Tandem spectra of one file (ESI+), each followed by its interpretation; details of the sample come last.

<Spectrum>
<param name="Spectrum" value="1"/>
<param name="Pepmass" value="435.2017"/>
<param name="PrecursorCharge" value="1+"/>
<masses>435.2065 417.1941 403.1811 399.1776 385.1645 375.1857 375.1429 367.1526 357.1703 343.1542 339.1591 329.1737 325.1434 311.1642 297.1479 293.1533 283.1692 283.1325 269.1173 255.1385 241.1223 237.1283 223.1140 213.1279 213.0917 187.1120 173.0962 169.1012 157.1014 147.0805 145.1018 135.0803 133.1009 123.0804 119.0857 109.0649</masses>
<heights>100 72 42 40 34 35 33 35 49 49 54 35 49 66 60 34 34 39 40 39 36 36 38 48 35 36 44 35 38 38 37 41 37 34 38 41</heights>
<ann>"C23H31O8+ (precursor)" "" "" "" "C22H25O6+ loss of CH6O2" "" "C20H23O7+ loss of C3H8O" "C22H23O5+ loss of CH8O3" "C21H25O5+ loss of C2H6O3" "C20H23O5+ loss of C3H8O3" "C21H23O4+ loss of C2H8O4" "C20H25O4+" "C20H21O4+" "C20H23O3+" "C19H21O3+" "C20H21O2+" "C19H23O2+" "C18H19O3+" "C17H17O3+" "C17H19O2+" "C16H17O2+" "C17H17O+" "" "C15H17O+" "C14H13O2+" "C13H15O+" "C12H13O+" "C13H13+" "C12H13+" "C10H11O+" "C11H13+" "C9H11O+" "C10H13+" "C8H11O+" "C9H11+" "C7H9O+"</ann>
</Spectrum>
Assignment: C23H31O8+; most likely C23H30O8 as [M+H]+. No structure assigned. Estimated probability 0.88. Elutes at 425 s.

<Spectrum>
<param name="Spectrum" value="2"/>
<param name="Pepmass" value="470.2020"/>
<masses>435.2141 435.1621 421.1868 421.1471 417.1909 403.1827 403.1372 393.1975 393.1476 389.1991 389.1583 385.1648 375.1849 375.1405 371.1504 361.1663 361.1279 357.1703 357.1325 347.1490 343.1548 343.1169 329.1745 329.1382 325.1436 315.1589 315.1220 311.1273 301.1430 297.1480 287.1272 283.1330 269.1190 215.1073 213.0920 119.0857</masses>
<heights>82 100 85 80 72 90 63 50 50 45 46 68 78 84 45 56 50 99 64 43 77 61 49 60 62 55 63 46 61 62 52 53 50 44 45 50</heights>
<ann>"" "" "" "" "" "C18H29NO9+•" "C21H23O8+ loss of CH9NO2" "" "" "" "C21H25O7+ loss of CH7NO3" "" "" "" "C21H23O6+ loss of CH9NO4" "C20H25O6+" "C19H21O7+" "C21H25O5+" "C20H21O6+" "C19H23O6+" "C20H23O5+" "C19H19O6+" "C20H25O4+" "C19H21O5+" "C20H21O4+" "C19H23O4+" "" "C19H19O4+" "C18H21O4+" "C19H21O3+" "C17H19O4+" "" "" "C14H15O2+" "C14H13O2+" "C9H11+"</ann>
</Spectrum>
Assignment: Composition C22H32NO10+; not identified further. Estimated probability 0.98. Elutes at 426 s.

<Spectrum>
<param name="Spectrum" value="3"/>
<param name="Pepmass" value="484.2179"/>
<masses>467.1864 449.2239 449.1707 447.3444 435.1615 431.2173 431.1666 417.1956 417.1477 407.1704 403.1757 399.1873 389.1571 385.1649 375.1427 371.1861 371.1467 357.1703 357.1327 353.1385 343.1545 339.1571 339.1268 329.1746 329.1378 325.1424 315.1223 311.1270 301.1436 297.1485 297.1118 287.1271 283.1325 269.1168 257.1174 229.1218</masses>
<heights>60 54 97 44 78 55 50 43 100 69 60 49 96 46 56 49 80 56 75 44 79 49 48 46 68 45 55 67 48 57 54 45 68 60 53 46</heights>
<ann>"" "" "" "" "" "C20H33NO9+•" "" "" "" "C21H27O8+ loss of C2H7NO2" "C22H27O7+ loss of CH7NO3" "C19H29NO8+•" "" "C22H25O6+ loss of CH9NO4" "C20H23O7+" "C22H27O5+" "" "C21H25O5+" "C20H21O6+" "C21H21O5+" "C20H23O5+" "" "" "C20H25O4+" "" "C20H21O4+" "" "" "C18H21O4+" "" "" "C17H19O4+" "" "" "C16H17O3+" "C15H17O2+"</ann>
</Spectrum>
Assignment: Composition C23H34NO10+; not identified further. This scan alone may not settle the call. Estimated probability 0.98. Elutes at 429 s.

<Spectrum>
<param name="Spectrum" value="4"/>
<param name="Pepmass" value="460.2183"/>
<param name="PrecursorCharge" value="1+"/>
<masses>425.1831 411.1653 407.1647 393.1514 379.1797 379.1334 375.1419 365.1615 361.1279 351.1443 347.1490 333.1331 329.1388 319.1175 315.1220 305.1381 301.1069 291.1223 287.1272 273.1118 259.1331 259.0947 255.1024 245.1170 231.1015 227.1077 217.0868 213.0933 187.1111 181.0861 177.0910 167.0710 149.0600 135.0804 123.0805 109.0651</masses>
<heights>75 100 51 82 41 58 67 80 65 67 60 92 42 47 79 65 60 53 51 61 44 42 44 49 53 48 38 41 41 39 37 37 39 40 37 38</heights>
<ann>"" "C20H27O9+ loss of CH7NO" "" "" "" "" "" "" "C19H21O7+ loss of C2H13NO3" "C18H23O7+" "C19H23O6+" "C18H21O6+" "C19H21O5+" "" "C18H19O5+" "" "" "" "" "" "" "" "" "C15H17O3+" "C14H15O3+" "C15H15O2+" "C13H13O3+" "" "C13H15O+" "C10H13O3+" "C11H13O2+" "C9H11O3+" "C9H9O2+" "C9H11O+" "C8H11O+" "C7H9O+"</ann>
</Spectrum>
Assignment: Ion formula probably C21H34NO10+. Another ion of the same compound would help confirm this. Estimated probability 0.70. Elutes at 434 s.

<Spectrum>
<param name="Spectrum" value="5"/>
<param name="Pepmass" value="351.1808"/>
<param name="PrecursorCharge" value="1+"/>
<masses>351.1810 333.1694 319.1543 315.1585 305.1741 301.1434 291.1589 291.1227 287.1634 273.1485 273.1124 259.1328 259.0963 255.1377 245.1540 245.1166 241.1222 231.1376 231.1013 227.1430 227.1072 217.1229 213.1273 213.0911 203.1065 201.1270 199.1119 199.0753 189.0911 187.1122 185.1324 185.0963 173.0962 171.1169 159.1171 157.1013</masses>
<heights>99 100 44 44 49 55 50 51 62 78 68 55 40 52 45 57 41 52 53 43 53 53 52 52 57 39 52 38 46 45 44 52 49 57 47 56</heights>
<ann>"C19H27O6+ (precursor)" "C19H25O5+ loss of H2O" "C18H23O5+ loss of CH4O" "C19H23O4+ loss of 2 H2O" "C18H25O4+ loss of CH2O2" "C18H21O4+ loss of CH6O2" "C17H23O4+ loss of C2H4O2" "C16H19O5+ loss of C3H8O" "C18H23O3+ loss of CH2O2 + H2O" "C17H21O3+ loss of C2H6O3" "C16H17O4+ loss of C3H10O2" "C16H19O3+ loss of C3H8O3" "" "C17H19O2+ loss of C2H8O4" "C16H21O2+" "C15H17O3+" "C16H17O2+" "C15H19O2+" "C14H15O3+" "C16H19O+" "" "C14H17O2+" "C15H17O+" "" "C13H15O2+" "C14H17O+" "C14H15O+" "" "C12H13O2+" "C13H15O+" "C14H17+" "C13H13O+" "C12H13O+" "C13H15+" "C12H15+" "C12H13+"</ann>
</Spectrum>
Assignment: C19H27O6+; most likely C19H26O6 as [M+H]+. No structure assigned. Estimated probability 0.88. Elutes at 435 s.

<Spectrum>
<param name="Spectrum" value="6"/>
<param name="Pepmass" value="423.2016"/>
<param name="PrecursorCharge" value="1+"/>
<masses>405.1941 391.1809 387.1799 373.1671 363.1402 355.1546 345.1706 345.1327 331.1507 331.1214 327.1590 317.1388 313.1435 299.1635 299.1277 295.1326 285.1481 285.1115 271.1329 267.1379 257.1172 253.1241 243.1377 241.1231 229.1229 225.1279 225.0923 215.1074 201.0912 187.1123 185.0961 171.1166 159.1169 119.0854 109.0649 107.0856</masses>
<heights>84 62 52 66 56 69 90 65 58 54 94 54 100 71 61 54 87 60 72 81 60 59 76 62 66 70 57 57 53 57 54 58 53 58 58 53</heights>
<ann>"" "" "C22H27O6+ loss of 2 H2O" "" "" "C21H23O5+ loss of CH8O3" "C20H25O5+ loss of C2H6O3" "C19H21O6+ loss of C3H10O2" "" "" "C20H23O4+ loss of C2H8O4" "C18H21O5+" "C19H21O4+" "C19H23O3+" "" "C19H19O3+" "C18H21O3+" "" "C17H19O3+" "" "C16H17O3+" "" "C16H19O2+" "C16H17O2+" "C15H17O2+" "C16H17O+" "" "C14H15O2+" "C13H13O2+" "C13H15O+" "C13H13O+" "C13H15+" "C12H15+" "C9H11+" "C7H9O+" "C8H11+"</ann>
</Spectrum>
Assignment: C22H31O8+; most likely C22H30O8 as [M+H]+. No structure assigned. Estimated probability 0.88. Elutes at 439 s.

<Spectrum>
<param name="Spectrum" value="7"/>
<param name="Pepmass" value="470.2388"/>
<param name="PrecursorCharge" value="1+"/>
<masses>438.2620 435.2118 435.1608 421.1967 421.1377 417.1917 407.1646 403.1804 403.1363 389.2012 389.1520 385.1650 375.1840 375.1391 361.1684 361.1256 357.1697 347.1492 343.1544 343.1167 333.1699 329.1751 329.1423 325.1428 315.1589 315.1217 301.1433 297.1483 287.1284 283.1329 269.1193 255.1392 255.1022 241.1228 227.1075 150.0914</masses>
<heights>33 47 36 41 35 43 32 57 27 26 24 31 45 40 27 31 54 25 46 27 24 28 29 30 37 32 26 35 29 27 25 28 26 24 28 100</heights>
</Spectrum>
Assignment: Composition C23H36NO9+; not identified further. Much of the strong signal is not assigned to this ion. Elutes at 440 s.

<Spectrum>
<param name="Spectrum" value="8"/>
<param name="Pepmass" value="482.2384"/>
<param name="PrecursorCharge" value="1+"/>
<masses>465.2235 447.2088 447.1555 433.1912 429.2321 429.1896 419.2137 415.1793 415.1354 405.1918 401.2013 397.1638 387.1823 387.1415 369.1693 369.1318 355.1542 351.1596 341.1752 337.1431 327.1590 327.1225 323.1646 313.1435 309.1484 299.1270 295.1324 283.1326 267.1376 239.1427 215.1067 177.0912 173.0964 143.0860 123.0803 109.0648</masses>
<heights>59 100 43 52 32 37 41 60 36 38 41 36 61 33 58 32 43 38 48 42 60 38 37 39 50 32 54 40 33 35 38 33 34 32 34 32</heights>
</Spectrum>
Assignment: Composition C24H36NO9+; not identified further. This scan alone may not settle the call. Elutes at 443 s.

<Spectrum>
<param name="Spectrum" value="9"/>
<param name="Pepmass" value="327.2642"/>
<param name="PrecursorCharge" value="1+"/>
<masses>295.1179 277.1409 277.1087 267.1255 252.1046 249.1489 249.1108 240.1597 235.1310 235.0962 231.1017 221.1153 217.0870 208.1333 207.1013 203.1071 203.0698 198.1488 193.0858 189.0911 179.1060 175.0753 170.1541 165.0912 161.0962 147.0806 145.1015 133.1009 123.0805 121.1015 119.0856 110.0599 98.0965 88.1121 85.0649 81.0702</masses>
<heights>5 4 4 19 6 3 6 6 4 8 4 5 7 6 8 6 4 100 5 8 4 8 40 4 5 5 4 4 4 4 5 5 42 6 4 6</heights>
<ann>"" "" "" "" "" "" "" "C13H22NO3+ loss of C5H13N" "" "" "" "" "" "" "" "" "" "C11H20NO2+" "" "" "" "C11H11O2+" "C10H20NO+" "" "C11H13O+" "C10H11O+" "" "" "" "" "C9H11+" "C6H8NO+" "C6H12N+" "C5H14N+" "" "C6H9+"</ann>
</Spectrum>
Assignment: Ion formula probably C18H35N2O3+. Estimated probability 0.83. Elutes at 443 s.

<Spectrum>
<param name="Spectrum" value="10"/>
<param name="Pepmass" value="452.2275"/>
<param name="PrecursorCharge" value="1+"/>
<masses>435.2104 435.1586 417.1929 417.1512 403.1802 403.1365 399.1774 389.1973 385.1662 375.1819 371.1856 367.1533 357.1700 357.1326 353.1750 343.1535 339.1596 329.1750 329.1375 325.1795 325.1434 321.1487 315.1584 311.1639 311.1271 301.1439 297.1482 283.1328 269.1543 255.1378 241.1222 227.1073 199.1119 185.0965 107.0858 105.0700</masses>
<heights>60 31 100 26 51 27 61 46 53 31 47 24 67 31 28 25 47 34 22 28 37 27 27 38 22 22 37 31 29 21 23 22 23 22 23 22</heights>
<ann>"" "" "C23H29O7+ loss of H2O + NH3" "" "" "" "" "C22H29O6+ loss of CH5NO2" "C22H25O6+ loss of CH9NO2" "C21H27O6+ loss of C2H7NO2" "C22H27O5+ loss of CH7NO3" "C22H23O5+ loss of CH11NO3" "C21H25O5+ loss of C2H9NO3" "C20H21O6+ loss of C3H13NO2" "C22H25O4+ loss of CH9NO4" "C20H23O5+" "C21H23O4+" "C20H25O4+" "" "C21H25O3+" "C20H21O4+" "C21H21O3+" "C19H23O4+" "C20H23O3+" "" "C18H21O4+" "" "" "C18H21O2+" "C17H19O2+" "C16H17O2+" "C15H15O2+" "C14H15O+" "C13H13O+" "C8H11+" "C8H9+"</ann>
</Spectrum>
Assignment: C23H34NO8+; most likely C23H30O8 as [M+NH4]+. No structure assigned. Estimated probability 0.89. Elutes at 444 s.

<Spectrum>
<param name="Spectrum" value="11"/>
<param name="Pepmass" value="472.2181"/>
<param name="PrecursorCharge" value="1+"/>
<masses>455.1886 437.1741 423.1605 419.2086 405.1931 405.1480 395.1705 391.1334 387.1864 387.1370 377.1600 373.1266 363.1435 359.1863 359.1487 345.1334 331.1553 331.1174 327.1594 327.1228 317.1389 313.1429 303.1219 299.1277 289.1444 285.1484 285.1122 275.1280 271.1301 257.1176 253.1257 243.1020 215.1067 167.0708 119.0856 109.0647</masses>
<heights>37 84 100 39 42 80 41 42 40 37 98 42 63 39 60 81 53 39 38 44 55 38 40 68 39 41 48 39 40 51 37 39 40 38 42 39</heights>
<ann>"" "" "" "" "" "" "C20H27O8+ loss of C2H7NO2" "" "" "" "C20H25O7+ loss of C2H9NO3" "C20H21O7+ loss of C2H13NO3" "C19H23O7+" "C21H27O5+" "C20H23O6+" "C19H21O6+" "C19H23O5+" "" "C20H23O4+" "C19H19O5+" "" "C19H21O4+" "" "" "C17H21O4+" "" "" "C16H19O4+" "" "C16H17O3+" "" "C15H15O3+" "C14H15O2+" "C9H11O3+" "C9H11+" "C7H9O+"</ann>
</Spectrum>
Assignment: C22H34NO10+; most likely C22H30O10 as [M+NH4]+. No structure assigned. Estimated probability 0.96. Elutes at 446 s.

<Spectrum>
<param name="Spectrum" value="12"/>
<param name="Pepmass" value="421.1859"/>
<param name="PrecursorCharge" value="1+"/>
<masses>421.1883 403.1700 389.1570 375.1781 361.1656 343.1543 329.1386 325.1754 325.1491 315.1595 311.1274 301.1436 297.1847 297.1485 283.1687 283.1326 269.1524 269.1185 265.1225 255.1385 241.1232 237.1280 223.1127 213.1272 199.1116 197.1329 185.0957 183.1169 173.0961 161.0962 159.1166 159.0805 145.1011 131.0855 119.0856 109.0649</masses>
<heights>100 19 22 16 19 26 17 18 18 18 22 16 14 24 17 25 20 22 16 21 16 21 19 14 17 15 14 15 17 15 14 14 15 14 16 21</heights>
<ann>"C22H29O8+ (precursor)" "" "" "" "C20H25O6+ loss of C2H4O2" "C20H23O5+ loss of C2H6O3" "C19H21O5+ loss of C3H8O3" "" "" "C19H23O4+" "C19H19O4+" "C18H21O4+" "C20H25O2+" "C19H21O3+" "C19H23O2+" "C18H19O3+" "C18H21O2+" "C17H17O3+" "" "C17H19O2+" "C16H17O2+" "C17H17O+" "C16H15O+" "C15H17O+" "C14H15O+" "C15H17+" "C13H13O+" "C14H15+" "C12H13O+" "C11H13O+" "C12H15+" "C11H11O+" "C11H13+" "C10H11+" "C9H11+" "C7H9O+"</ann>
</Spectrum>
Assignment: C22H29O8+; most likely C22H28O8 as [M+H]+. No structure assigned. Estimated probability 0.87. Elutes at 448 s.

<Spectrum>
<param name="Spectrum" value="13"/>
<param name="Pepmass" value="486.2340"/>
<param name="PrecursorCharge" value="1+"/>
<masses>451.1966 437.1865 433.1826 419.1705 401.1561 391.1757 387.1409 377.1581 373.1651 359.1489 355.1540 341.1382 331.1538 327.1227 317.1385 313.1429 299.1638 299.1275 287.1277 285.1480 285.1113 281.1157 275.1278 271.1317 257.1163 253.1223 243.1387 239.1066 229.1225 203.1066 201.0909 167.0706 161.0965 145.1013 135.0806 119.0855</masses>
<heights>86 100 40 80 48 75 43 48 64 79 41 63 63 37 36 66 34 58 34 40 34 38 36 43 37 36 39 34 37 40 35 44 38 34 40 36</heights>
<ann>"C23H31O9+ loss of H2O + NH3" "" "" "C22H27O8+ loss of CH9NO2" "" "C21H27O7+ loss of C2H9NO3" "" "C20H25O7+" "C21H25O6+" "C20H23O6+" "C21H23O5+" "C20H21O5+" "" "" "" "" "" "" "" "" "" "" "C16H19O4+" "" "C16H17O3+" "C17H17O2+" "C16H19O2+" "C16H15O2+" "C15H17O2+" "C13H15O2+" "C13H13O2+" "C9H11O3+" "C11H13O+" "C11H13+" "C9H11O+" "C9H11+"</ann>
</Spectrum>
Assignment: C23H36NO10+; most likely C23H32O10 as [M+NH4]+. No structure assigned. Estimated probability 0.92. Elutes at 449 s.

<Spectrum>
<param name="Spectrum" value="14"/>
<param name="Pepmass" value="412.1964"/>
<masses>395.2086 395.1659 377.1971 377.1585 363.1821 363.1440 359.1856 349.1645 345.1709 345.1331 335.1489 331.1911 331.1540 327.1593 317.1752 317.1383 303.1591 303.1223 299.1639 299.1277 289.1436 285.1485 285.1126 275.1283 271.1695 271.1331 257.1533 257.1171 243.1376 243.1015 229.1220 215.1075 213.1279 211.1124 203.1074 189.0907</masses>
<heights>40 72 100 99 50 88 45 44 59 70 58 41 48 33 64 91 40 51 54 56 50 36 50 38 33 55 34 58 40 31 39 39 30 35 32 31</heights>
<ann>"" "" "" "C20H25O7+ loss of H2O + NH3" "" "C19H23O7+ loss of CH7NO" "" "C19H25O6+ loss of CH5NO2" "" "C19H21O6+ loss of CH9NO2" "C18H23O6+ loss of C2H7NO2" "" "C19H23O5+ loss of CH7NO3" "" "C19H25O4+ loss of CH5NO4" "C18H21O5+ loss of C2H9NO3" "C18H23O4+" "C17H19O5+" "C19H23O3+" "C18H19O4+" "C17H21O4+" "C18H21O3+" "C17H17O4+" "C16H19O4+" "C18H23O2+" "C17H19O3+" "C17H21O2+" "" "C16H19O2+" "" "C15H17O2+" "C14H15O2+" "C15H17O+" "C15H15O+" "C13H15O2+" "C12H13O2+"</ann>
</Spectrum>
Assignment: C20H30NO8+; most likely C20H26O8 as [M+NH4]+. No structure assigned. Estimated probability 0.97. Elutes at 452 s.

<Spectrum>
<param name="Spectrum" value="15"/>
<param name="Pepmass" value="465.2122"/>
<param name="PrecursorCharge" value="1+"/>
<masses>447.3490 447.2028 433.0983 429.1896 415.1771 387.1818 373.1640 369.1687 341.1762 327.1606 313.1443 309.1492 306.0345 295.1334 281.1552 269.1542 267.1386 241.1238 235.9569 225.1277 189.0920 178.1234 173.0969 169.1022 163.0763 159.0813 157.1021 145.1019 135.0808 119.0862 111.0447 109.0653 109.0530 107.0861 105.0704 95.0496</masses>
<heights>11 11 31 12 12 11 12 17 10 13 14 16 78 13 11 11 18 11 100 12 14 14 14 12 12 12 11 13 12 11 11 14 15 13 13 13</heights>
<ann>"" "C24H31O8+ loss of H2O" "" "C24H29O7+ loss of 2 H2O" "C23H27O7+ loss of CH6O2" "C22H27O6+ loss of C2H6O3" "C21H25O6+ loss of C3H8O3" "C22H25O5+ loss of C2H8O4" "C21H25O4+" "C20H23O4+" "C19H21O4+" "" "" "" "" "C18H21O2+" "C18H19O2+" "" "" "C16H17O+" "C12H13O2+" "" "C12H13O+" "C13H13+" "C10H11O2+" "C11H11O+" "C12H13+" "C11H13+" "C9H11O+" "C9H11+" "C6H7O2+" "C7H9O+" "" "C8H11+" "C8H9+" "C6H7O+"</ann>
</Spectrum>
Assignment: Ion formula probably C24H33O9+. Estimated probability 0.81. Elutes at 453 s.
Structure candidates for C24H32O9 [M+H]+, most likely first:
13% CC(=O)OC1CCC(C)=CC2OC(=O)C3(C)OC23C(O)C2C3(C)OC3CC(OC(C)=O)C12C
12% Renillafoulin A, CC(=O)OC1CCC(C)=CC2OC(=O)C(C)C2(O)C(OC(C)=O)C2C(C)(O)C(=O)C=CC12C
6% excavatolide E, CC(=O)OC1CC(O)C(C)C2C1(C)C1(OC(C)=O)CCC(C)=CC3OC(=O)C4(C)OC34C21O
5% CC(=O)OC1CCC(C)=CC2OC(=O)C3(C)OC23C(OC(C)=O)C2C(C)(O)C(O)C=CC12C
4% C=C1C(O)CC(OC(C)=O)C2(C)C(OC(C)=O)CCC(C)=CC3OC(=O)C4(C)OC34C(O)C12
60% not listed

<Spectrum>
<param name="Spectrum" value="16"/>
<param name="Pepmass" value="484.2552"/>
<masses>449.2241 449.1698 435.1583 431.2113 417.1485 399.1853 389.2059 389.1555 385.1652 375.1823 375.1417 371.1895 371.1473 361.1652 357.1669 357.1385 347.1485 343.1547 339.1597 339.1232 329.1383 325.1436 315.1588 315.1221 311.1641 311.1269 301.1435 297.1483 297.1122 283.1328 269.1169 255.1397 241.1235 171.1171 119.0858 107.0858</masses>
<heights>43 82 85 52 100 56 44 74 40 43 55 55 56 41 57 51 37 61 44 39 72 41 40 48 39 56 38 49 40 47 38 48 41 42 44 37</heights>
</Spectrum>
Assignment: Composition C24H38NO9+; not identified further. This scan alone may not settle the call. Much of the strong signal is not assigned to this ion. Elutes at 454 s.

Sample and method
Source given for the study: environmental samples
Instrument: Q Exactive
Study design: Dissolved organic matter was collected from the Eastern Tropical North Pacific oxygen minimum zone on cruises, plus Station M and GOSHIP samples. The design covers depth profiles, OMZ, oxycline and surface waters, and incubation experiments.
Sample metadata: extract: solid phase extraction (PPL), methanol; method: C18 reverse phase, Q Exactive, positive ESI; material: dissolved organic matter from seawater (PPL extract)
Project: Lab ETNP 2017 and 2018
Keywords: DOM, marine metabolomes
Accession: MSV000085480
